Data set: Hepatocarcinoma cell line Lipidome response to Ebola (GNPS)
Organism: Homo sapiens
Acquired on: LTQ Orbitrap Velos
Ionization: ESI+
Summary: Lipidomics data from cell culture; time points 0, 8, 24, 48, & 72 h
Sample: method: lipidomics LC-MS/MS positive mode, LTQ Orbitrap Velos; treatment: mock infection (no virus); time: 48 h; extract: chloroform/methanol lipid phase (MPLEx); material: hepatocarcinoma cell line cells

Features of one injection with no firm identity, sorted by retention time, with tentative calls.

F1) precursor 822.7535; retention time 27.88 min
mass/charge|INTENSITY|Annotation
521.5527|2|
523.5708|21|
549.5981|92|C38H77O+
550.2983|2|
551.5762|100|C37H75O2+
577.6078|16|
805.8438|6|
Which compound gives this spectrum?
Ion formula probably C51H100NO6+. A better scan would help confirm this.

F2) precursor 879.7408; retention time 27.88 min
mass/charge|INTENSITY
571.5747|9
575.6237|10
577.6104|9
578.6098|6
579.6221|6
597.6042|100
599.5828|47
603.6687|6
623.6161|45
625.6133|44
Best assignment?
Composition C55H100NaO6+; not identified further. A better scan would help confirm this.

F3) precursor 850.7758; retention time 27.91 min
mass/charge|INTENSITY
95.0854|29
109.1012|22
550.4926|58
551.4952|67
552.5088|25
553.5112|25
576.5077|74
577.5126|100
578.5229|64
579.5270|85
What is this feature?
Composition C53H102NO6+; not identified further. The selected precursor is its M+2 isotope peak.

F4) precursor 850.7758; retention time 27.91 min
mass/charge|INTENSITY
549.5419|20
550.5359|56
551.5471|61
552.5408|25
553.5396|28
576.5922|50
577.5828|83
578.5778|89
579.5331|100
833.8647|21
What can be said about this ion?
Composition C53H102NO6+; not identified further. The selected precursor is its M+2 isotope peak.

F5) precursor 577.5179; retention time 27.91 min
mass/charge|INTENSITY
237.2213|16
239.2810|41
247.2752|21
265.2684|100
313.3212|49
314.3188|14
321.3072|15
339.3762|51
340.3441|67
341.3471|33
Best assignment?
Composition C37H69O4+; not identified further. A better scan would help confirm this. Some main peaks are unassigned, so the spectrum may be mixed.

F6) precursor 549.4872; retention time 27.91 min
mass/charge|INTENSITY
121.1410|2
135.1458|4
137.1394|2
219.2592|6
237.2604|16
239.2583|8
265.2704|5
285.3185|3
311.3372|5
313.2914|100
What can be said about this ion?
Composition C35H65O4+; not identified further. A better scan would help confirm this. Some main peaks are unassigned, so the spectrum may be mixed.

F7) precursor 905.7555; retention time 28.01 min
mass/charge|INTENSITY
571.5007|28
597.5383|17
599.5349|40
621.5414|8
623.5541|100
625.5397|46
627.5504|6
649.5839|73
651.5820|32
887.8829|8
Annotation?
Composition C57H102NaO6+; not identified further. A better scan would help confirm this.

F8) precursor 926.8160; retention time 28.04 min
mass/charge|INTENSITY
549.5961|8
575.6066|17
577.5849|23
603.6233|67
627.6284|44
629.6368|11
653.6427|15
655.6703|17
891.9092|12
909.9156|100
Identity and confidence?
Ion formula probably C59H108NO6+. A better scan would help confirm this.

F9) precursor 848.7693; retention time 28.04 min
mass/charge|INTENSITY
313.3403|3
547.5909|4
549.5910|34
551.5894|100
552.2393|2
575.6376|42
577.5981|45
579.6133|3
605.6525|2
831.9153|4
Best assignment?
Ion formula probably C53H102NO6+. A better scan would help confirm this.

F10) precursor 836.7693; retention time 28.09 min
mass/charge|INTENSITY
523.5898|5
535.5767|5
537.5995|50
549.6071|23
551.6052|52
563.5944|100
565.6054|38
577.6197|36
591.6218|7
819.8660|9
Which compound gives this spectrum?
Ion formula probably C52H102NO6+. A better scan would help confirm this.

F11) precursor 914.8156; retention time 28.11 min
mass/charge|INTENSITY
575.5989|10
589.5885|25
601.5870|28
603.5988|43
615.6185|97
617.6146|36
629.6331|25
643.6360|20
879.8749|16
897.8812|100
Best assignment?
Ion formula probably C58H108NO6+.

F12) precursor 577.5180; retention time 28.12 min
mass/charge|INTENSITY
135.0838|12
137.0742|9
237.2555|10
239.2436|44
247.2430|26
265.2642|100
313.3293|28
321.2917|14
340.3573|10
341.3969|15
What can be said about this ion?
Ion formula probably C37H69O4+. Some main peaks are unassigned, so the spectrum may be mixed.

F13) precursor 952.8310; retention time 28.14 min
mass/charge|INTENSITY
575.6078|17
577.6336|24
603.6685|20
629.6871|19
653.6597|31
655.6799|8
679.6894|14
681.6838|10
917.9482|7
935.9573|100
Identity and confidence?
Composition C61H110NO6+; not identified further. A better scan would help confirm this.

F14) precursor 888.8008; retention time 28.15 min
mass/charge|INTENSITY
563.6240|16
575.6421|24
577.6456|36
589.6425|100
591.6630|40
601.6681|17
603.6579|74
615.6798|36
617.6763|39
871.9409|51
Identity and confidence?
Ion formula probably C56H106NO6+.

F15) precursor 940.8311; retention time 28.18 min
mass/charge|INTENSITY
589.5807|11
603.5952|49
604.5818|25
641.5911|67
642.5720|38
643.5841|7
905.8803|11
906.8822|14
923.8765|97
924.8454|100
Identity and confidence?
Ion formula probably C60H110NO6+.
